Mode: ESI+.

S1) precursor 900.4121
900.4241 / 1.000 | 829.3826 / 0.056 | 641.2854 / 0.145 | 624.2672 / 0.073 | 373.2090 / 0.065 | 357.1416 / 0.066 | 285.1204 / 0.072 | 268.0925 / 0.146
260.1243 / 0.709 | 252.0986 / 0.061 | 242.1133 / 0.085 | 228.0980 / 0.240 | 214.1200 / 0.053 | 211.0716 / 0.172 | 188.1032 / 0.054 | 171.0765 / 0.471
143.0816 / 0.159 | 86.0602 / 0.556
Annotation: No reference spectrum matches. No confident formula. Fragments with one fitting formula: 171.0765 C7H11N2O3+, 143.0816 C6H11N2O2+, 86.0602 C4H8NO+. RT = 1.8 min

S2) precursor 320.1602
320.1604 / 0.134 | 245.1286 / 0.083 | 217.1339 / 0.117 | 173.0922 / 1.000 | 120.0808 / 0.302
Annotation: Likely Phe-Pro-Gly, NC(Cc1ccccc1)C(=O)N1CCCC1C(=O)NCC(=O)O or a close isomer (C16H21N3O4, [M+H]+). Likely class: Carboxylic acids and derivatives. Estimated probability 0.81. RT = 1.8 min.
Structure candidates for C16H21N3O4 [M+H]+, most likely first: Phe-Pro-Gly, NC(Cc1ccccc1)C(=O)N1CCCC1C(=O)NCC(=O)O: 81%; something else: 19%
Fragment ions: 320.1604: C16H22N3O4+ (precursor); 245.1286: C14H17N2O2+ loss of C2H5NO2; 217.1339: C13H17N2O+ loss of C3H5NO3; 173.0922: C7H13N2O3+ loss of C9H9NO; 120.0808: C8H10N+

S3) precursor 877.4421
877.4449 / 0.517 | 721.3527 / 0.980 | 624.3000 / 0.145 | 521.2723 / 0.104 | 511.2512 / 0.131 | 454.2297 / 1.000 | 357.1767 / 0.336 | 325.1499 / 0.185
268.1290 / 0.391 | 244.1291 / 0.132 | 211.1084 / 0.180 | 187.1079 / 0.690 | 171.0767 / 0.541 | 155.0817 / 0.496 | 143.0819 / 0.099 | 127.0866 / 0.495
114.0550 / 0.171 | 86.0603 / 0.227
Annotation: Ion formula probably C39H61N10O13+. Estimated probability 0.54. RT = 1.8 min.
Fragment ions: 877.4449: C39H61N10O13+ (precursor); 268.1290: C12H18N3O4+; 244.1291: C10H18N3O4+; 211.1084: C10H15N2O3+; 187.1079: C8H15N2O3+; 171.0767: C7H11N2O3+; 155.0817: C7H11N2O2+; 143.0819: C6H11N2O2+; 127.0866: C6H11N2O+; 114.0550: C5H8NO2+; 86.0603: C4H8NO+

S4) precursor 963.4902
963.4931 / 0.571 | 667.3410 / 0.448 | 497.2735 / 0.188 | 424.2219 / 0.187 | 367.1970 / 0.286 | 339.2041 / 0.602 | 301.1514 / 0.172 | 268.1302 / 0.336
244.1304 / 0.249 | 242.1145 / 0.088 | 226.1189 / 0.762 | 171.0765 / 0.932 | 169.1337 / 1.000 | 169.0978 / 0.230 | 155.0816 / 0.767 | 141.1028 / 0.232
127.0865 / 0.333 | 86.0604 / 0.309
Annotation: Ion formula probably C42H67N12O14+. Estimated probability 0.53. RT = 1.8 min.
Fragment ions: 963.4931: C42H67N12O14+ (precursor); 244.1304: C11H14N7+; 226.1189: C10H16N3O3+; 171.0765: C7H11N2O3+; 169.1337: C9H17N2O+; 169.0978: C8H13N2O2+; 155.0816: C7H11N2O2+; 141.1028: C7H13N2O+; 127.0865: C6H11N2O+; 86.0604: C4H8NO+

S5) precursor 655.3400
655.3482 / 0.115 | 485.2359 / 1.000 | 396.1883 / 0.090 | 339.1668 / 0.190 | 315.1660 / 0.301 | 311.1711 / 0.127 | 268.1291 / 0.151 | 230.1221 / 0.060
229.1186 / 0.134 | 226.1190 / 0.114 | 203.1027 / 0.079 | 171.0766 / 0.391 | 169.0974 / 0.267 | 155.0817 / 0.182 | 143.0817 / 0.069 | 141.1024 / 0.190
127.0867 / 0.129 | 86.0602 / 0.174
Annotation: Ion C28H47N8O10+, likely [M+H]+ of C28H46N8O10; structure open. Estimated probability 0.81. RT = 1.8 min.
Fragment ions: 655.3482: C28H47N8O10+ (precursor); 485.2359: C20H33N6O8+ loss of C8H14N2O2; 268.1291: C12H18N3O4+; 229.1186: C10H17N2O4+; 226.1190: C10H16N3O3+; 203.1027: C8H15N2O4+; 171.0766: C7H11N2O3+; 169.0974: C8H13N2O2+; 155.0817: C7H11N2O2+; 143.0817: C6H11N2O2+; 141.1024: C7H13N2O+; 127.0867: C6H11N2O+; 86.0602: C4H8NO+

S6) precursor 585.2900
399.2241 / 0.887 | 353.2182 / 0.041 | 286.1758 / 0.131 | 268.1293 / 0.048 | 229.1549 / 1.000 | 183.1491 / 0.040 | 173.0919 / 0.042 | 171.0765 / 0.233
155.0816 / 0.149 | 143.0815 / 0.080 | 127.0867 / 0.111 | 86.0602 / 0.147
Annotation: Ion C25H41N6O10+, likely [M+H]+ of C25H40N6O10; structure open. Likely class: Carboxylic acids and derivatives. Estimated probability 0.76. RT = 1.8 min.
Fragment ions: 286.1758: C13H24N3O4+; 268.1293: C12H18N3O4+; 229.1549: C11H21N2O3+; 183.1491: C10H19N2O+; 173.0919: C7H13N2O3+; 171.0765: C7H11N2O3+; 155.0816: C7H11N2O2+; 143.0815: C6H11N2O2+; 127.0867: C6H11N2O+; 86.0602: C4H8NO+

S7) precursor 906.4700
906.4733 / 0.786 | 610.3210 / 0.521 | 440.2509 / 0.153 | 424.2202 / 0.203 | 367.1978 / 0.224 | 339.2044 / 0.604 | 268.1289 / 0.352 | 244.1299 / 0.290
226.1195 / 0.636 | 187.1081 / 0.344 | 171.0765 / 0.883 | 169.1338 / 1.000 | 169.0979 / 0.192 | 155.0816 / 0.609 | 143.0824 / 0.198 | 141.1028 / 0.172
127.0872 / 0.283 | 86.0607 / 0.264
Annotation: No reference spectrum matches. No confident formula. Fragments with one fitting formula: 171.0765 C7H11N2O3+, 169.1338 C9H17N2O+, 155.0816 C7H11N2O2+, 141.1028 C7H13N2O+, 127.0872 C6H11N2O+, 86.0607 C4H8NO+. RT = 1.8 min

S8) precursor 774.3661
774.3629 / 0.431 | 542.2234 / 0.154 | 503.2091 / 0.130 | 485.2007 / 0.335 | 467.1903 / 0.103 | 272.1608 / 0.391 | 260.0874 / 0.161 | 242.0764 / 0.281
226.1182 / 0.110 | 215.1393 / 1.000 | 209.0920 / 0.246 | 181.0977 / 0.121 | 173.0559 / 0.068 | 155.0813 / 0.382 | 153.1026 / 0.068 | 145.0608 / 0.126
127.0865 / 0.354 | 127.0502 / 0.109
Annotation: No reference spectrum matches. No confident formula. Fragments with one fitting formula: 173.0559 C6H9N2O4+, 155.0813 C7H11N2O2+, 153.1026 C8H13N2O+, 145.0608 C5H9N2O3+, 127.0865 C6H11N2O+, 127.0502 C5H7N2O2+. RT = 1.8 min

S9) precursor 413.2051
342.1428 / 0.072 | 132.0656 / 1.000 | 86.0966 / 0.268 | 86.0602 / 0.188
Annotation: Ion C18H29N4O7+, likely [M+H]+ of C18H28N4O7; structure open. Estimated probability 0.76. RT = 1.8 min.
Fragment ions: 132.0656: C5H10NO3+; 86.0966: C5H12N+; 86.0602: C4H8NO+

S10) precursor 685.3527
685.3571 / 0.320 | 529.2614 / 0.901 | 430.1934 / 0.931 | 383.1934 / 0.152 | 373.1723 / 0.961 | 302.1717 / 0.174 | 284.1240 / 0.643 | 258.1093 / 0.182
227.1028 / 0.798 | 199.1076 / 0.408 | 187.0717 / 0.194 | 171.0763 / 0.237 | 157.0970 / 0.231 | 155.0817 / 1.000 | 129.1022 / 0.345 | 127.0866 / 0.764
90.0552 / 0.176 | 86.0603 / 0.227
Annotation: Ion formula probably C29H49N8O11+. Estimated probability 0.67. RT = 1.8 min.
Fragment ions: 685.3571: C29H49N8O11+ (precursor); 529.2614: C22H37N6O9+ loss of C7H12N2O2; 430.1934: C17H28N5O8+; 383.1934: C17H27N4O6+; 284.1240: C12H18N3O5+; 227.1028: C10H15N2O4+; 199.1076: C9H15N2O3+; 187.0717: C7H11N2O4+; 171.0763: C7H11N2O3+; 157.0970: C7H13N2O2+; 155.0817: C7H11N2O2+; 129.1022: C6H13N2O+; 127.0866: C6H11N2O+; 90.0552: C3H8NO2+; 86.0603: C4H8NO+

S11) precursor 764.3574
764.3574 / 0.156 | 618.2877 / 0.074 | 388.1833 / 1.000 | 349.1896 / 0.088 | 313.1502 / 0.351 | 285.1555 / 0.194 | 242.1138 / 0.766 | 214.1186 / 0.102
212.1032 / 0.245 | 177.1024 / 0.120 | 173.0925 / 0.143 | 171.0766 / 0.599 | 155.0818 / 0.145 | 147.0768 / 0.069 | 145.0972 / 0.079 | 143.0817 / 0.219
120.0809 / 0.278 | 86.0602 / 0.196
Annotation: Ion formula probably C33H50N9O12+. Estimated probability 0.59. RT = 1.9 min.
Fragment ions: 764.3574: C33H50N9O12+ (precursor); 618.2877: C28H40N7O9+ loss of C5H10N2O3; 349.1896: C18H21N8+; 242.1138: C10H16N3O4+; 214.1186: C9H16N3O3+; 212.1032: C9H14N3O3+; 177.1024: C10H13N2O+; 173.0925: C7H13N2O3+; 171.0766: C7H11N2O3+; 155.0818: C7H11N2O2+; 147.0768: C5H11N2O3+; 145.0972: C6H13N2O2+; 143.0817: C6H11N2O2+; 120.0809: C8H10N+; 86.0602: C4H8NO+

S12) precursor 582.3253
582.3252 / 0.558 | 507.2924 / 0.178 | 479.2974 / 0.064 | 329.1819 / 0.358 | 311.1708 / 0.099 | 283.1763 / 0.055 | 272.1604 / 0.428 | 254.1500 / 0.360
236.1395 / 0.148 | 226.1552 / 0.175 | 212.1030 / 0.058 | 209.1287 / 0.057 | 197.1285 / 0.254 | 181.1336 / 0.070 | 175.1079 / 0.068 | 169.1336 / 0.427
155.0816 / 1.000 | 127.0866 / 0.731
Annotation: Ion C26H44N7O8+, likely [M+H]+ of C26H43N7O8; structure open. A better scan would help confirm this. Estimated probability 0.88. RT = 1.9 min.
Structure candidates for C26H43N7O8 [M+H]+, most likely first: CC(C)C(NC(=O)C1CCCN1C(=O)CN)C(=O)NCC(=O)N1CCCC1C(=O)NC(C(=O)NCC(=O)O)C(C)C (in silico): 15%; something else: 85%
Fragment ions: 582.3252: C26H44N7O8+ (precursor); 507.2924: C24H39N6O6+ loss of C2H5NO2; 479.2974: C23H39N6O5+ loss of C3H5NO3; 329.1819: C14H25N4O5+; 272.1604: C12H22N3O4+; 254.1500: C12H20N3O3+; 236.1395: C12H18N3O2+; 226.1552: C11H20N3O2+; 212.1030: C9H14N3O3+; 209.1287: C11H17N2O2+; 197.1285: C10H17N2O2+; 181.1336: C10H17N2O+; 175.1079: C7H15N2O3+; 169.1336: C9H17N2O+; 155.0816: C7H11N2O2+; 127.0866: C6H11N2O+

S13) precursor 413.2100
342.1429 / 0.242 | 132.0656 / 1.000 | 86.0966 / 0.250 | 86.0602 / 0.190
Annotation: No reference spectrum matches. Tentative formulas, best first: C20H33N2O5S+ 0.10. Fragments with one fitting formula: 132.0656 C5H10NO3+, 86.0966 C5H12N+, 86.0602 C4H8NO+. RT = 1.9 min

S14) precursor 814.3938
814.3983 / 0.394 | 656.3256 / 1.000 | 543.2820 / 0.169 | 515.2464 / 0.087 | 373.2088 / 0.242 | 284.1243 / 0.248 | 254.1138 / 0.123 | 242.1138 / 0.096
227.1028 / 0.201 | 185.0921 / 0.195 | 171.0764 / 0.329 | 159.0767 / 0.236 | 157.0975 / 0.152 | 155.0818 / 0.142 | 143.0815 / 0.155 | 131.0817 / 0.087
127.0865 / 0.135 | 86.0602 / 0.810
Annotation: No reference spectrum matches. No confident formula. Fragments with one fitting formula: 171.0764 C7H11N2O3+, 159.0767 C6H11N2O3+, 157.0975 C7H13N2O2+, 155.0818 C7H11N2O2+, 143.0815 C6H11N2O2+, 131.0817 C5H11N2O2+, 127.0865 C6H11N2O+, 86.0602 C4H8NO+. RT = 1.9 min

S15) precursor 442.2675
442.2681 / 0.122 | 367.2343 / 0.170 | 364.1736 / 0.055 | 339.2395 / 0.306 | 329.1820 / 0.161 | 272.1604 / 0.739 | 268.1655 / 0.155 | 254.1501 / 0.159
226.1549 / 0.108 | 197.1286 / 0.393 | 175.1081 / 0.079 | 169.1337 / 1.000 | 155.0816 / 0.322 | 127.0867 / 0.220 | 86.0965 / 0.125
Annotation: Tentatively CCC(C)C(N)C(=O)N1CCCC1C(=O)NCC(=O)NC(C(=O)NCC(=O)O)C(C)C or a related isomer (C20H35N5O6, [M+H]+). Likely class: Polypeptides. Estimated probability 0.51. RT = 1.9 min.
Fragment ions: 442.2681: C20H36N5O6+ (precursor); 367.2343: C18H31N4O4+ loss of C2H5NO2; 339.2395: C17H31N4O3+ loss of C3H5NO3; 329.1820: C14H25N4O5+ loss of C6H11NO; 272.1604: C12H22N3O4+ loss of C8H14N2O2; 268.1655: C13H22N3O3+ loss of C7H14N2O3; 254.1501: C12H20N3O3+ loss of C8H16N2O3; 226.1549: C11H20N3O2+; 197.1286: C10H17N2O2+; 175.1081: C7H15N2O3+; 169.1337: C9H17N2O+; 155.0816: C7H11N2O2+; 127.0867: C6H11N2O+; 86.0965: C5H12N+

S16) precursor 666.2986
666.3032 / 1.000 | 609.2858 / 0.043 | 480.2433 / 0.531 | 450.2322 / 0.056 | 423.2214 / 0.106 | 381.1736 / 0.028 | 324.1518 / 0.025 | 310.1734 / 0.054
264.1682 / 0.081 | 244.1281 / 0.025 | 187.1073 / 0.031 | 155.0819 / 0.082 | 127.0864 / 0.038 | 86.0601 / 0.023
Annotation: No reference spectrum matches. No confident formula. Fragments with one fitting formula: 155.0819 C7H11N2O2+, 127.0864 C6H11N2O+. RT = 1.9 min

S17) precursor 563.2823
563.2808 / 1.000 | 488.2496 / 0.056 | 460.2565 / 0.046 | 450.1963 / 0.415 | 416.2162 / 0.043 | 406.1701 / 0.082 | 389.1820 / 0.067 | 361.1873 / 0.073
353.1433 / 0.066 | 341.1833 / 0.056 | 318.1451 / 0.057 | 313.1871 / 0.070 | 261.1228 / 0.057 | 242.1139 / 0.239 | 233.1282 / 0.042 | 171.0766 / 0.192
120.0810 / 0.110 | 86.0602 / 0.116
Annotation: Ion C24H40N6NaO8+, likely [M+Na]+ of C24H40N6O8; structure open. Estimated probability 0.81. RT = 1.9 min.
Fragment ions: 563.2808: C24H40N6NaO8+ (precursor); 460.2565: C23H34N5O5+ loss of CH6NNaO3; 450.1963: C18H29N5NaO7+ loss of C6H11NO; 416.2162: C20H31N3NaO5+ loss of C4H9N3O3; 406.1701: C16H25N5NaO6+ loss of C8H15NO2; 389.1820: C19H25N4O5+ loss of C5H15N2NaO3; 353.1433: C13H22N4NaO6+; 318.1451: C16H20N3O4+; 261.1228: C14H17N2O3+; 242.1139: C10H16N3O4+; 233.1282: C13H17N2O2+; 171.0766: C7H11N2O3+; 120.0810: C8H10N+; 86.0602: C4H8NO+

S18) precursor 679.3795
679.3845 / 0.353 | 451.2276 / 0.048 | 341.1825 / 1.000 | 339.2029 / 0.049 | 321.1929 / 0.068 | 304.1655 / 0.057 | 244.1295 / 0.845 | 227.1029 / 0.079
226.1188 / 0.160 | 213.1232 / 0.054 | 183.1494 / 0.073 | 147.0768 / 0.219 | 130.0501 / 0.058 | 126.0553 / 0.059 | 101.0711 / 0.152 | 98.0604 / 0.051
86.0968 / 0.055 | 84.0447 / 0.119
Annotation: Ion formula probably C31H51N8O9+. Estimated probability 0.68. RT = 1.9 min.
Fragment ions: 679.3845: C31H51N8O9+ (precursor); 321.1929: C16H25N4O3+; 304.1655: C16H22N3O3+; 244.1295: C10H18N3O4+; 227.1029: C10H15N2O4+; 226.1188: C10H16N3O3+; 213.1232: C10H17N2O3+; 183.1494: C10H19N2O+; 147.0768: C5H11N2O3+; 130.0501: C5H8NO3+; 126.0553: C6H8NO2+; 101.0711: C4H9N2O+; 98.0604: C5H8NO+; 86.0968: C5H12N+; 84.0447: C4H6NO+

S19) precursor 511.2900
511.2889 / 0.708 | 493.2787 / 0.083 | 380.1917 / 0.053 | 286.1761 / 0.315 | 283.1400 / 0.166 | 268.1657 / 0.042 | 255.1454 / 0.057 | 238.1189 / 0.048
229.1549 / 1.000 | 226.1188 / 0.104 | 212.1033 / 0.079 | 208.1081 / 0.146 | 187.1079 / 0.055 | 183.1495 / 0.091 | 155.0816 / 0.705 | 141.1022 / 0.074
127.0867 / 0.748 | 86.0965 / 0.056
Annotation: Ion C23H39N6O7+, likely [M+H]+ of C23H38N6O7; structure open. Estimated probability 0.77. RT = 1.9 min.
Fragment ions: 511.2889: C23H39N6O7+ (precursor); 493.2787: C23H37N6O6+ loss of H2O; 380.1917: C17H26N5O5+ loss of C6H13NO2; 286.1761: C13H24N3O4+; 283.1400: C12H19N4O4+; 268.1657: C13H22N3O3+; 255.1454: C11H19N4O3+; 238.1189: C11H16N3O3+; 229.1549: C11H21N2O3+; 226.1188: C10H16N3O3+; 212.1033: C9H14N3O3+; 208.1081: C10H14N3O2+; 187.1079: C8H15N2O3+; 183.1495: C10H19N2O+; 155.0816: C7H11N2O2+; 141.1022: C7H13N2O+; 127.0867: C6H11N2O+; 86.0965: C5H12N+

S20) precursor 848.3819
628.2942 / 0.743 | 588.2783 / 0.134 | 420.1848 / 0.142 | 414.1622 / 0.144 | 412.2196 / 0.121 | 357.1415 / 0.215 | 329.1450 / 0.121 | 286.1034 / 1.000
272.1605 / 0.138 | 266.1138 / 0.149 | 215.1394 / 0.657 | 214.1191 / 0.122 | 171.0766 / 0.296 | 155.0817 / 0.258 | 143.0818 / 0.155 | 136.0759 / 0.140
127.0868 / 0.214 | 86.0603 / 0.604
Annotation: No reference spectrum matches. No confident formula. Fragments with one fitting formula: 171.0766 C7H11N2O3+, 155.0817 C7H11N2O2+, 143.0818 C6H11N2O2+, 136.0759 C8H10NO+, 127.0868 C6H11N2O+, 86.0603 C4H8NO+. RT = 1.9 min

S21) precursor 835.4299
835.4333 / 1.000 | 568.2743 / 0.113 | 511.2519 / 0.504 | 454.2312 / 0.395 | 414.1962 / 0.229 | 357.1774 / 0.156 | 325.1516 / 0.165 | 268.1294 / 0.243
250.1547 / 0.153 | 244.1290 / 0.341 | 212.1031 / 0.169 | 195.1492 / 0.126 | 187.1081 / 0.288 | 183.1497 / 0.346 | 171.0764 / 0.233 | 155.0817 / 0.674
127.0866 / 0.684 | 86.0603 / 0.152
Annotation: Ion C37H59N10O12+, likely [M+H]+ of C37H58N10O12; structure open. Estimated probability 0.80. RT = 1.9 min.
Fragment ions: 835.4333: C37H59N10O12+ (precursor); 268.1294: C12H18N3O4+; 250.1547: C13H20N3O2+; 244.1290: C10H18N3O4+; 212.1031: C9H14N3O3+; 195.1492: C11H19N2O+; 187.1081: C8H15N2O3+; 183.1497: C10H19N2O+; 171.0764: C7H11N2O3+; 155.0817: C7H11N2O2+; 127.0866: C6H11N2O+; 86.0603: C4H8NO+

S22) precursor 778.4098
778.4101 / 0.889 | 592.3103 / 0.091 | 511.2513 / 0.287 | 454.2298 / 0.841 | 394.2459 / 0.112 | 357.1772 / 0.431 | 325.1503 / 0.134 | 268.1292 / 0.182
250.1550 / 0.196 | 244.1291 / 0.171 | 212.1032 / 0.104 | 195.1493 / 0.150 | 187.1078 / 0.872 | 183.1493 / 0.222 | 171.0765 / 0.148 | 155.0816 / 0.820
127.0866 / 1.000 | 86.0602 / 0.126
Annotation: Ion C35H56N9O11+, likely [M+H]+ of C35H55N9O11; structure open. Likely class: Polypeptides. Estimated probability 0.86. RT = 1.9 min.
Structure candidates for C35H55N9O11 [M+H]+, most likely first: CC(C)CC(NC(=O)C1CCCN1C(=O)CN)C(=O)NCC(=O)N1CCCC1C(=O)N1CC(O)CC1C(=O)NCC(=O)N1CCCC1C(=O)NC(C)C(=O)O (in silico): 11%; something else: 89%
Fragment ions: 778.4101: C35H56N9O11+ (precursor); 511.2513: C22H35N6O8+; 268.1292: C12H18N3O4+; 250.1550: C13H20N3O2+; 244.1291: C10H18N3O4+; 212.1032: C9H14N3O3+; 195.1493: C11H19N2O+; 187.1078: C8H15N2O3+; 183.1493: C10H19N2O+; 171.0765: C7H11N2O3+; 155.0816: C7H11N2O2+; 127.0866: C6H11N2O+; 86.0602: C4H8NO+

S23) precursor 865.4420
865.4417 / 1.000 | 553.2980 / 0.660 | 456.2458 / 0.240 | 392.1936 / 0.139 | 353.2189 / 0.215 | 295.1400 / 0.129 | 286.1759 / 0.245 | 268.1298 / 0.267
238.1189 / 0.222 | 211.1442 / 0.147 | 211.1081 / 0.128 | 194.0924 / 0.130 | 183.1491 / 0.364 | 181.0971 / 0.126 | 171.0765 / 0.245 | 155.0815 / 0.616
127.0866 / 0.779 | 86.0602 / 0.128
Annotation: Ion formula probably C38H61N10O13+. Estimated probability 0.56. RT = 2.0 min.
Fragment ions: 865.4417: C38H61N10O13+ (precursor); 286.1759: C13H24N3O4+; 238.1189: C11H16N3O3+; 211.1442: C11H19N2O2+; 211.1081: C10H15N2O3+; 194.0924: C9H12N3O2+; 183.1491: C10H19N2O+; 181.0971: C9H13N2O2+; 171.0765: C7H11N2O3+; 155.0815: C7H11N2O2+; 127.0866: C6H11N2O+; 86.0602: C4H8NO+

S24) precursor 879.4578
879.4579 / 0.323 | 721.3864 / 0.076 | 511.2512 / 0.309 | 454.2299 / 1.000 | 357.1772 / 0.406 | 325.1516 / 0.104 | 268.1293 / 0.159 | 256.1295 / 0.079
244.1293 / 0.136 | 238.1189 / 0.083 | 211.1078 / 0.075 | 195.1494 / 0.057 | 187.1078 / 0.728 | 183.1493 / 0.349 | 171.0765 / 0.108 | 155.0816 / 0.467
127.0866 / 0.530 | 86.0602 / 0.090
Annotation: Ion formula probably C39H63N10O13+. Estimated probability 0.68. RT = 2.0 min.
Fragment ions: 879.4579: C39H63N10O13+ (precursor); 268.1293: C12H18N3O4+; 256.1295: C11H18N3O4+; 244.1293: C10H18N3O4+; 238.1189: C11H16N3O3+; 211.1078: C10H15N2O3+; 195.1494: C11H19N2O+; 187.1078: C8H15N2O3+; 183.1493: C10H19N2O+; 171.0765: C7H11N2O3+; 155.0816: C7H11N2O2+; 127.0866: C6H11N2O+; 86.0602: C4H8NO+

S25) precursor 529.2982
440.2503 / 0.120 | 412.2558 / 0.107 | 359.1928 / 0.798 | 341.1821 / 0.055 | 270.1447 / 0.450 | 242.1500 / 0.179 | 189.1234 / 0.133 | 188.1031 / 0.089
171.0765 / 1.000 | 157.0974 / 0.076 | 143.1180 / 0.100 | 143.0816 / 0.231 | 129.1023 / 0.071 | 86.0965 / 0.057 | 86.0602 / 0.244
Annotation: Ion C23H41N6O8+, likely [M+H]+ of C23H40N6O8; structure open. Likely class: Carboxylic acids and derivatives. Estimated probability 0.88. RT = 2.0 min.
Fragment ions: 440.2503: C20H34N5O6+ loss of C3H7NO2; 412.2558: C19H34N5O5+ loss of C4H7NO3; 359.1928: C15H27N4O6+ loss of C8H14N2O2; 341.1821: C15H25N4O5+ loss of C8H16N2O3; 270.1447: C12H20N3O4+; 242.1500: C11H20N3O3+; 189.1234: C8H17N2O3+; 188.1031: C7H14N3O3+; 171.0765: C7H11N2O3+; 157.0974: C7H13N2O2+; 143.1180: C7H15N2O+; 143.0816: C6H11N2O2+; 129.1023: C6H13N2O+; 86.0965: C5H12N+; 86.0602: C4H8NO+

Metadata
Sample origin: Pseudomonas sp. 1606 and Bacillus
MS platform: Q Exactive
Preparation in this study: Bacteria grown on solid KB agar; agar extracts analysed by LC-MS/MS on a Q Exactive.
Time: 48 h
Study: Pseud Bac interaction
